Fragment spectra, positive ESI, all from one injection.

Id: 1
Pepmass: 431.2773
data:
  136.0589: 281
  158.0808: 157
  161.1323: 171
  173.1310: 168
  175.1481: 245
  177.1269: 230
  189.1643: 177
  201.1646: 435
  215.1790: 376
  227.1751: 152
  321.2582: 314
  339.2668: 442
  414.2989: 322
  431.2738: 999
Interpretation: Tentative composition C24H40NaO5+. This scan alone may not settle the call. Estimated probability 0.81. Observed at 300 s.
Fragment ions: m/z 161.1323 C12H17+ | m/z 173.1310 C13H17+ | m/z 175.1481 C13H19+ | m/z 177.1269 C12H17O+ | m/z 215.1790 C16H23+ | m/z 339.2668 C24H35O+ | m/z 431.2738 precursor

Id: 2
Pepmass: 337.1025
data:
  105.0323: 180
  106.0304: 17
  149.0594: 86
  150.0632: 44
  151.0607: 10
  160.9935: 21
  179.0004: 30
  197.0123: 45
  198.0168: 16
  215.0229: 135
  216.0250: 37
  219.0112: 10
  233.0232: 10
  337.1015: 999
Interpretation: [M+Na]+ of C18H18O5, probably Diethylene glycol dibenzoate, O=C(OCCOCCOC(=O)c1ccccc1)c1ccccc1. Likely class: Benzene and substituted derivatives. Estimated probability 0.85. Observed at 335 s.
Chance of each structure for C18H18O5 [M+Na]+: 0.85 Diethylene glycol dibenzoate, O=C(OCCOCCOC(=O)c1ccccc1)c1ccccc1 | 0.15 other
Fragment ions: m/z 105.0323 C7H5O+ benzoyl | m/z 149.0594 C9H9O2+ (*CCOC(=O)c1ccccc1) | m/z 337.1015 precursor

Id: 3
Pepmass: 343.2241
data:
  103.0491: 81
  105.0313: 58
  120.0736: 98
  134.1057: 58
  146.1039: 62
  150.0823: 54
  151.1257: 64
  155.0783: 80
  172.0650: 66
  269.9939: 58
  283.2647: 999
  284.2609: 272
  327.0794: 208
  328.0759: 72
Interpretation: Tentative composition C20H32NaO3+. This scan alone may not settle the call. Some main peaks are unassigned, so the spectrum may be mixed. Observed at 369 s.

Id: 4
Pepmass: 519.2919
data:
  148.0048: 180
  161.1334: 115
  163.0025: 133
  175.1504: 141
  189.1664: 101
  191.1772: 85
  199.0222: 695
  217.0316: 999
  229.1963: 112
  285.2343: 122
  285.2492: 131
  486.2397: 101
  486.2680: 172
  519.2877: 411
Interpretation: Likely formula C27H44O8 ([M+Na]+, ion C27H44NaO8+). Likely class: Steroids and steroid derivatives. Estimated probability 0.76. Observed at 287 s.
Chance of each structure for C27H44O8 [M+Na]+: 0.35 Pregnanediol glucuronide, CC(O)C1CCC2C3CCC4CC(OC5OC(C(=O)O)C(O)C(O)C5O)CCC4(C)C3CCC12C | 0.04 CC1CC2CC(OC3OC(C(=O)O)C(O)C(O)C3O)CCC2(C)C2CCC3(C)C(CCC3(C)O)C12 | 0.04 CCC1CCC2C3CCC4CC(O)(OC5OC(C(=O)O)C(O)C(O)C5O)CCC4(C)C3CCC12C | 0.57 other
Fragment ions: m/z 199.0222 C8H7O6+ | m/z 519.2877 precursor

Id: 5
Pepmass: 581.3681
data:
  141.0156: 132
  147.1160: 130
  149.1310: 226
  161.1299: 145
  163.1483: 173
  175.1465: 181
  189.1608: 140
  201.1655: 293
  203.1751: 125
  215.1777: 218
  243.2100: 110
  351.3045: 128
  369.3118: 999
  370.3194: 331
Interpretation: Tentative composition C32H53O9+. Estimated probability 0.55. Observed at 340 s.
Fragment ions: m/z 147.1160 C11H15+ | m/z 149.1310 C11H17+ | m/z 163.1483 C12H19+ | m/z 175.1465 C13H19+ | m/z 215.1777 C16H23+ | m/z 243.2100 C18H27+ | m/z 351.3045 C26H39+ | m/z 369.3118 C26H41O+

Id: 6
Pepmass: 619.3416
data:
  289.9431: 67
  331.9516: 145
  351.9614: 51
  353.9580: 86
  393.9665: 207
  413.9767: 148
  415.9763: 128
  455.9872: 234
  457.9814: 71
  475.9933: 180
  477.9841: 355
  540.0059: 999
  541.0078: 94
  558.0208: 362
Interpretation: Tentative composition C32H52NaO10+. This ion alone may not settle the call. Some main peaks are unassigned, so the spectrum may be mixed. Observed at 313 s.

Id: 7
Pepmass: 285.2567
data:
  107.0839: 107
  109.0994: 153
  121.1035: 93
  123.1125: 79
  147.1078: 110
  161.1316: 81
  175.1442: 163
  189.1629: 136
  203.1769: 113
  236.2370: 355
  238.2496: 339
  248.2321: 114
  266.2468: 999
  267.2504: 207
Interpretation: Ion formula C21H33+; adduct and structure open. This scan alone may not settle the call. Some main peaks are unassigned, so the spectrum may be mixed. Observed at 287 s.

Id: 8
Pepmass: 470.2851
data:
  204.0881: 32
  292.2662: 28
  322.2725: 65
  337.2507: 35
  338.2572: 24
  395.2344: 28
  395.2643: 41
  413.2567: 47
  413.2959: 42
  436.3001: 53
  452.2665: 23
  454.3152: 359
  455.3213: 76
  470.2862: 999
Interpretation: Tentative composition C26H41NNaO5+. This scan alone may not settle the call. Observed at 286 s.

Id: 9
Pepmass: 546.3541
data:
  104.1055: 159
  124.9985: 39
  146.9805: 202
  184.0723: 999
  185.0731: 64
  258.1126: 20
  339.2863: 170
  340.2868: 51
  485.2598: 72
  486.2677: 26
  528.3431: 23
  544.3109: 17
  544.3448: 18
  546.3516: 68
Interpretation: Likely the lipid LPC 20:3 (C28H52NO7P, [M+H]+). Estimated probability 0.71. Observed at 357 s.
Fragment ions: m/z 104.1055 C5H14NO+ | m/z 184.0723 C5H15NO4P+ | m/z 339.2863 C21H39O3+

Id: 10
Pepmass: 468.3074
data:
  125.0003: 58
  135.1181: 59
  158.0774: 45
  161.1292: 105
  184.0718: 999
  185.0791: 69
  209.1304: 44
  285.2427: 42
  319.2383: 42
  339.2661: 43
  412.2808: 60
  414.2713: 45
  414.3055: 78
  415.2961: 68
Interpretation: Formula: undetermined. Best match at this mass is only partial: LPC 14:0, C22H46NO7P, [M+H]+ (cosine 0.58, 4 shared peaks). Observed at 321 s.

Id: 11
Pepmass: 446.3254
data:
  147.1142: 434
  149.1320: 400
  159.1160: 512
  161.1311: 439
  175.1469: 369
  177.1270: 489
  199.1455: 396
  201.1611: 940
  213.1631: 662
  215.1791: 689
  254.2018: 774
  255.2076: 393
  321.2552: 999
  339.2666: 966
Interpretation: Likely Alanine conjugated chenodeoxycholic acid, CC(NC(=O)CCC(C)C1CCC2C3C(O)CC4CC(O)CCC4(C)C3CCC12C)C(=O)O or a close isomer (C27H45NO5, [M+H-H2O]+). Likely class: Steroids and steroid derivatives. Estimated probability 0.81. Observed at 324 s.
Fragment ions: m/z 149.1320 C11H17+ | m/z 159.1160 C12H15+ | m/z 161.1311 C12H17+ | m/z 175.1469 C13H19+ | m/z 177.1270 C12H17O+ | m/z 199.1455 C15H19+ | m/z 201.1611 C15H21+ | m/z 213.1631 C16H21+ | m/z 215.1791 C16H23+ | m/z 255.2076 C19H27+ | m/z 321.2552 C24H33+ | m/z 339.2666 C24H35O+

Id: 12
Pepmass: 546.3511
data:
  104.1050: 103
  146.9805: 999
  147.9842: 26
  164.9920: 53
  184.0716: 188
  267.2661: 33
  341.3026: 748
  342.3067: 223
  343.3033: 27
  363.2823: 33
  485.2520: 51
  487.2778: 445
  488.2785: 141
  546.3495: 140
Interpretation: Likely the lipid LPC 18:0 (C26H54NO7P, [M+Na]+). Estimated probability 0.77. Observed at 380 s.
Fragment ions: m/z 146.9805 C2H5NaO4P+ | m/z 164.9920 C2H7NaO5P+ | m/z 341.3026 C21H41O3+ | m/z 487.2778 C23H45NaO7P+ | m/z 546.3495 precursor

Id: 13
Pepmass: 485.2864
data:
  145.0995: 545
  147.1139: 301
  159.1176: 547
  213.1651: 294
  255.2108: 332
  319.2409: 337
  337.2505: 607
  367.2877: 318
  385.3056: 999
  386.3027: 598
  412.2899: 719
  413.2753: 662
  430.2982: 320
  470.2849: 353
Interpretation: Ion formula C27H42NaO6+; adduct and structure open. This ion alone may not settle the call. Observed at 276 s.

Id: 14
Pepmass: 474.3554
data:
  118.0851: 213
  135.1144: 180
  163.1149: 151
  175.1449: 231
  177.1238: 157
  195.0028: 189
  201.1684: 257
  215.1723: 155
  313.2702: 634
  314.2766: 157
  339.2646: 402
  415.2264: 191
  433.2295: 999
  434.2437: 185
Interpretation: Tentative composition C29H48NO4+. Some main peaks are unassigned, so the spectrum may be mixed. Observed at 353 s.

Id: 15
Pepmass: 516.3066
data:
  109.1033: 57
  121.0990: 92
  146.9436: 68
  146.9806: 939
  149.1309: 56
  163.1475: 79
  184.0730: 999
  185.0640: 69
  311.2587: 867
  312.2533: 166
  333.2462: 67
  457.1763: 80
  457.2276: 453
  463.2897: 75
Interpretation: Likely the lipid LPC 18:4 (C26H46NO7P, [M+H]+). Estimated probability 0.76. Observed at 329 s.
Fragment ions: m/z 149.1309 C11H17+ | m/z 163.1475 C12H19+ | m/z 184.0730 C5H15NO4P+ | m/z 312.2533 C18H34NO3+

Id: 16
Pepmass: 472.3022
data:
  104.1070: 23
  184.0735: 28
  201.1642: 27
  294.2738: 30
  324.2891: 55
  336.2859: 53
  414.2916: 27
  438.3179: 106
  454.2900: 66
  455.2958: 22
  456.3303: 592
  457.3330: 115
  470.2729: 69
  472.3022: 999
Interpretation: Tentative composition C26H43NNaO5+. This scan alone may not settle the call. Observed at 304 s.

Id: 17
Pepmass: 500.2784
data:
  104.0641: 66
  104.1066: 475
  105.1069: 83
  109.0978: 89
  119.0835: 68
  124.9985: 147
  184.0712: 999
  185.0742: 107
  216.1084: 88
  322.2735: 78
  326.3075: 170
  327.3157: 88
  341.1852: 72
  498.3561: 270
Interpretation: Tentative composition C25H43NO7P+. This scan alone may not settle the call. Estimated probability 0.83. Observed at 332 s.
Fragment ions: m/z 104.1066 C5H14NO+ | m/z 124.9985 C2H6O4P+ | m/z 184.0712 C5H15NO4P+ | m/z 322.2735 C20H36NO2+ | m/z 341.1852 C18H30O4P+

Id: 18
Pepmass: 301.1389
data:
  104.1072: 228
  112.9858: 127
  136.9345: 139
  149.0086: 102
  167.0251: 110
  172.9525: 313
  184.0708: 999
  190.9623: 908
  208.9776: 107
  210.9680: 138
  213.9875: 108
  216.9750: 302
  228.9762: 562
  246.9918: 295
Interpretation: Reads as calcium adduct ion (CaC10H26N2O4Na+). Estimated probability 0.57. Observed at 383 s.

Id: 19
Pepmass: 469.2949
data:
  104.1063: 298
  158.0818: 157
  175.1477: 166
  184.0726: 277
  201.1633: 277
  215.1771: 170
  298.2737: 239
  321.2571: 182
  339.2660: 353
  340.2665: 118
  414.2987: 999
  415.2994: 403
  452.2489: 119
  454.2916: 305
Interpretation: Low-mass fragments fit 104.1063 C5H14NO+. Formula: undetermined. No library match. Observed at 304 s.

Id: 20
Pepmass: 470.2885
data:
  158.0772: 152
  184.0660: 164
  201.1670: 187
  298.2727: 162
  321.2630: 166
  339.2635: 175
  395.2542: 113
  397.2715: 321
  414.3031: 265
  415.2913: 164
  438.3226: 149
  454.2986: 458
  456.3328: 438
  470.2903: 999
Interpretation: Precursor loses C2H5NO2 to 395.2542. Formula: undetermined. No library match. Observed at 306 s.

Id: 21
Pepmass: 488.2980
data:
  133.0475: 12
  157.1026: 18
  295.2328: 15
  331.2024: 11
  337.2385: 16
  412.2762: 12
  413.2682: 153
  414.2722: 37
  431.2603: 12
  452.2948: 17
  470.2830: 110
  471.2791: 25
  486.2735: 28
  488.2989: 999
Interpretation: Tentatively glycocholic acid, CC(CCC(=O)NCC(=O)O)C1CCC2C3C(O)CC4CC(O)CCC4(C)C3CC(O)C12C or a related isomer (C26H43NO6, [M+Na]+). Likely class: Steroids and steroid derivatives. Estimated probability 0.59. Observed at 276 s.
Fragment ions: m/z 133.0475 C5H9O4+ | m/z 331.2024 C24H27O+ | m/z 413.2682 C26H37O4+ | m/z 470.2830 C26H41NNaO5+ | m/z 488.2989 precursor

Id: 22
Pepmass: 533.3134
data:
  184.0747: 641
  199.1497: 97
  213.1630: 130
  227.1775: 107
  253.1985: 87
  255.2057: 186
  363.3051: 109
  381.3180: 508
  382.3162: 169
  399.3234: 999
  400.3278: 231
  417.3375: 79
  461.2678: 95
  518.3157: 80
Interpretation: Formula: undetermined. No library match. Observed at 294 s.

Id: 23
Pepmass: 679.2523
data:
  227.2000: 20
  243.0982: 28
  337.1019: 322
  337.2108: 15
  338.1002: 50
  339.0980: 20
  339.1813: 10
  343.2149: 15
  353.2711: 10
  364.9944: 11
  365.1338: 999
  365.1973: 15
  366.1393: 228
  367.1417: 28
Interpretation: Ranked ion formulas (unconfirmed): C28H43N2O17+ 0.09. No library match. Observed at 377 s.

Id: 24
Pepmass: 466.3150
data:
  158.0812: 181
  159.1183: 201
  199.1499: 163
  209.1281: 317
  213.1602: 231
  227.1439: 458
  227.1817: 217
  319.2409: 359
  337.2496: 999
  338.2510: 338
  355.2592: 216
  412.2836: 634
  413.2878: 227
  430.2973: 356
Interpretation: [M+H]+ of C26H43NO6, probably glycocholic acid, CC(CCC(=O)NCC(=O)O)C1CCC2C3C(O)CC4CC(O)CCC4(C)C3CC(O)C12C. Likely class: Steroids and steroid derivatives. Estimated probability 0.86. Observed at 286 s.
Chance of each structure for C26H43NO6 [M+H]+: 0.86 glycocholic acid, CC(CCC(=O)NCC(=O)O)C1CCC2C3C(O)CC4CC(O)CCC4(C)C3CC(O)C12C | 0.14 other
Fragment ions: m/z 158.0812 C7H12NO3+ (*C(C)CCC(=O)NCC(=O)O) | m/z 319.2409 C24H31+ | m/z 337.2496 C24H33O+ | m/z 355.2592 C24H35O2+ | m/z 412.2836 C26H38NO3+

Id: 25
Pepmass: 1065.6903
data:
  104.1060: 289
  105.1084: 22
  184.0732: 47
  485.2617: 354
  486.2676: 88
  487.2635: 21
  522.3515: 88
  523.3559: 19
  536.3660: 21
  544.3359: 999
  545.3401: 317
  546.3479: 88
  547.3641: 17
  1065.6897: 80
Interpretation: Ion formula C52H104N2NaO14P2+; adduct and structure open. Some main peaks are unassigned, so the spectrum may be mixed. Observed at 365 s.

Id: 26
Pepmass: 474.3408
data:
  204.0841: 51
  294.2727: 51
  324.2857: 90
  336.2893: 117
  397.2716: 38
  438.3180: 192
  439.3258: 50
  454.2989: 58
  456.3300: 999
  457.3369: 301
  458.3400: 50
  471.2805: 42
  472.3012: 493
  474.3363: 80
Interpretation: Precursor loses H2O to 456.3300, 2 H2O to 438.3180. Formula: undetermined. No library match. Observed at 306 s.

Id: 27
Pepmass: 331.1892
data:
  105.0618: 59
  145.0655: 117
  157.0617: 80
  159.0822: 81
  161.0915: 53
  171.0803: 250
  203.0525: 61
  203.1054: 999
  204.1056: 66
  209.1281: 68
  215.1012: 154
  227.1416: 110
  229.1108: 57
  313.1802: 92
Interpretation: Likely formula C20H26O4 ([M+H]+, ion C20H27O4+). This scan alone may not settle the call. Estimated probability 0.76. Observed at 279 s.
Fragment ions: m/z 171.0803 C12H11O+ | m/z 203.1054 C13H15O2+ | m/z 227.1416 C16H19O+ | m/z 313.1802 C20H25O3+

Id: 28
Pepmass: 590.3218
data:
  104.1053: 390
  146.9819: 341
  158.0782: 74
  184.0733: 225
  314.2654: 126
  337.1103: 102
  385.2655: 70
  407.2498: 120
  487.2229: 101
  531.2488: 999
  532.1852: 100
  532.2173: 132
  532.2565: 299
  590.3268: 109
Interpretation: Tentatively the lipid LPC 22:6 (C30H50NO7P, [M+Na]+). Estimated probability 0.59. Observed at 348 s.
Fragment ions: m/z 104.1053 C5H14NO+ | m/z 146.9819 C2H5NaO4P+ | m/z 158.0782 C5H13NNaO3+ | m/z 314.2654 C18H36NO3+ | m/z 531.2488 C27H41NaO7P+

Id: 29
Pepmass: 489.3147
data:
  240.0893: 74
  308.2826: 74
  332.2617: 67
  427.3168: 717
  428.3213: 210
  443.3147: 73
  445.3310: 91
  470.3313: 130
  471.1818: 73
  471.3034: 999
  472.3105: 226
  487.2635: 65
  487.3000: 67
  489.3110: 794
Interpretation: Precursor loses H2O to 471.3034. Ranked ion formulas (unconfirmed): C28H45N2O3S+ 0.11. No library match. Observed at 314 s.

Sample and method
Source given for the study: animalia
Instrument: maXis
Preparation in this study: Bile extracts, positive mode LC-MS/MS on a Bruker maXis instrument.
Material: bile
Method: positive mode LC-MS/MS, maXis
Data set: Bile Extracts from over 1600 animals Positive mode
Tags: Bile Acids, Animals, Bile Salts
MassIVE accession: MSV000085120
